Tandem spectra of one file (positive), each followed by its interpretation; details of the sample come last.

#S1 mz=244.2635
244.264[100%] [precursor] 57.070[15%] [C4H9+] 62.061[14%] [C2H8NO+] 71.086[11%] [C5H11+] 227.085[10%] 73.029[6%] 226.253[4%] [C15H32N+ (loss of H2O)] 155.070[4%] 161.133[4%] 133.101[4%] 85.101[3%] [C6H13+] 81.070[3%] [C6H9+] 95.085[2%] [C7H11+] 147.117[2%] 228.078[2%] 72.089[1%] 107.086[1%] 69.070[1%] [C5H9+] 111.044[1%] 83.086[1%] [C6H11+] 121.101[1%] 105.070[1%]
-> Ion C15H34NO+, likely [M+H]+ of C15H33NO; structure open. Estimated probability 0.76. It comes off at 142 s.
Candidates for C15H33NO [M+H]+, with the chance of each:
- 2-(tridecan-2-ylamino)ethanol, CCCCCCCCCCCC(C)NCCO, p=0.14
- none of these, p=0.86

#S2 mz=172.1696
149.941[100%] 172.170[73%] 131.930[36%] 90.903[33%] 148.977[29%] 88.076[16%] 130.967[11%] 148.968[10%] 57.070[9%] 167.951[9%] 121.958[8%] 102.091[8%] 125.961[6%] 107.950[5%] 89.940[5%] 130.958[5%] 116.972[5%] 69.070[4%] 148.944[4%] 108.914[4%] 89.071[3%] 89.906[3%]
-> Ion formula probably C10H22NO+. This spectrum alone may not be enough to confirm it. Some main peaks are unassigned, so the spectrum may be mixed. It comes off at 142 s.

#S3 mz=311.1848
209.117[100%] [C12H17O3+] 237.112[88%] [C13H17O4+ (loss of C4H10O)] 293.240[82%] 255.123[16%] [C13H19O5+ (loss of C4H8)] 57.070[15%] [C4H9+] 69.045[10%] 294.243[9%] 293.177[9%] 153.055[8%] [C8H9O3+] 95.086[8%] [C7H11+] 81.070[8%] [C6H9+] 95.016[7%] 69.070[7%] [C5H9+] 109.101[6%] [C8H13+] 238.115[6%] 295.221[6%] 293.211[6%] 111.044[6%] [C6H7O2+] 67.055[5%] [C5H7+] 210.121[5%] 83.086[5%] [C6H11+] 121.101[5%] [C9H13+]
-> Ion C17H27O5+, likely [M+H]+ of C17H26O5; structure open. Estimated probability 0.83. It comes off at 143 s.

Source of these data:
Acquired on: Q Exactive
Method: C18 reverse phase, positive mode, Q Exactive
Run type: blank
Project: ONR Primary - Rat - plasma
Keywords: GNPS, ONR, sleep, metabolomics
Repository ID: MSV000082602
